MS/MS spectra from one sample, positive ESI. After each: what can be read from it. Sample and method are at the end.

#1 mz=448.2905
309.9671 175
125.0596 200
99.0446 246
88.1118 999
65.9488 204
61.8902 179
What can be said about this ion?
By mass alone: 125.0596 C7H9O2+, 88.1118 C5H14N+. Ranked ion formulas (unconfirmed): C22H42NO8+, score 0.21. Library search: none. Observed at 264 s. Energy setting: 30.

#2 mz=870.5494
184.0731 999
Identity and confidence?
Best ion formula, uncertain: C46H81NO12P+. Class: Glycerophospholipids. Estimated probability 0.72. Observed at 264 s. Energy setting: 30.

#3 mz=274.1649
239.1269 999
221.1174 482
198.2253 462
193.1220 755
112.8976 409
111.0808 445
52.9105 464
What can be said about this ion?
Losses from the precursor: H2O + NH3 to 239.1269. Best ion formula, uncertain: C13H24NO5+. Estimated probability 0.82. Observed at 264 s. Energy setting: 30.

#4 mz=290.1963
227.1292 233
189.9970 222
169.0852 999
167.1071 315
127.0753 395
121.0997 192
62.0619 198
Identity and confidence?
Best ion formula, uncertain: C14H28NO5+. This scan alone may not settle the call. Some main peaks are unassigned, so the spectrum may be mixed. The spectrum may be mixed. Observed at 265 s. Energy setting: 30.

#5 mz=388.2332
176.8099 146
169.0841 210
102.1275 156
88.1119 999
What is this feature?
Best ion formula, uncertain: C19H34NO7+. This ion alone may not settle the call. Estimated probability 0.59. The spectrum may be mixed. Observed at 265 s. Energy setting: 30.

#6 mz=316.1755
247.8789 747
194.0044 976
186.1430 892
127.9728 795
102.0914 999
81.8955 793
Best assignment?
Best ion formula, uncertain: C15H26NO6+. The spectrum may be mixed. Observed at 265 s. Energy setting: 30.

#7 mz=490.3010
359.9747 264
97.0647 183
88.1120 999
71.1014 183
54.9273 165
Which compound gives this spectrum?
By mass alone: 97.0647 C6H9O+, 88.1120 C5H14N+. Ranked ion formulas (unconfirmed): C24H44NO9+, score 0.41. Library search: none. The spectrum may be mixed. Observed at 265 s. Energy setting: 30.

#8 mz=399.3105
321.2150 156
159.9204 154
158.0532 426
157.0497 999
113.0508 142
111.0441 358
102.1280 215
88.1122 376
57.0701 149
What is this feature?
Likely formula C23H42O5 ([M+H]+, ion C23H43O5+). Class: Fatty Acyls. Estimated probability 0.82. Observed at 265 s. Energy setting: 30.

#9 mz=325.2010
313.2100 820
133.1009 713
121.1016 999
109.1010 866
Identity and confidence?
Composition C18H29O5+; not identified further. This scan alone may not settle the call. Estimated probability 0.96. The spectrum may be mixed. Observed at 265 s. Energy setting: 30.

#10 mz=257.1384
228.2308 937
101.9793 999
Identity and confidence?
Best ion formula, uncertain: C13H21O5+. This ion alone may not settle the call. The spectrum may be mixed. Observed at 265 s. Energy setting: 30.

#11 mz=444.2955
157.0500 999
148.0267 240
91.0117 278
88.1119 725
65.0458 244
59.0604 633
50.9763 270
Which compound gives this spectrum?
By mass alone: 88.1119 C5H14N+, 59.0604 C2H7N2+. No confident formula. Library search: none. The spectrum may be mixed. Observed at 265 s. Energy setting: 30.

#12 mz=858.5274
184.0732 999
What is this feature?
Best ion formula, uncertain: C46H78NNaO10P+. This ion alone may not settle the call. Estimated probability 0.58. Observed at 266 s. Energy setting: 30.

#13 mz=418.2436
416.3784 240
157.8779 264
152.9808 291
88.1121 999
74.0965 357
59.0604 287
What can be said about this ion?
By mass alone: 88.1121 C5H14N+, 74.0965 C4H12N+, 59.0604 C2H7N2+. No confident formula. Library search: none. The spectrum may be mixed. Observed at 266 s. Energy setting: 30.

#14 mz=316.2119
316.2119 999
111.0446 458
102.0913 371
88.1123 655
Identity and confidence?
Best ion formula, uncertain: C16H30NO5+. Estimated probability 0.88. The spectrum may be mixed. Observed at 266 s. Energy setting: 30.

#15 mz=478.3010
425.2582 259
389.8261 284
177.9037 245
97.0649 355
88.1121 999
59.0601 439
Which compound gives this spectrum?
By mass alone: 97.0649 C6H9O+, 88.1121 C5H14N+, 59.0601 C2H7N2+. No confident formula. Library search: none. The spectrum may be mixed. Observed at 266 s. Energy setting: 30.

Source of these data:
Species: Caenorhabditis elegans
MS platform: Thermo Orbitrap ID-X Tribrid
Study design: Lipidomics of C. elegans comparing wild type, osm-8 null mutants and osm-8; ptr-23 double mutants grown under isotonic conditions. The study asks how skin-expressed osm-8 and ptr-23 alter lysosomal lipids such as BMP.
Run details: time: day 1 adult; material: whole worms (day 1 adults); medium: NGM plates with OP50, 51 mM NaCl; genotype: wild type; method: positive mode lipidomics, C18
Dataset: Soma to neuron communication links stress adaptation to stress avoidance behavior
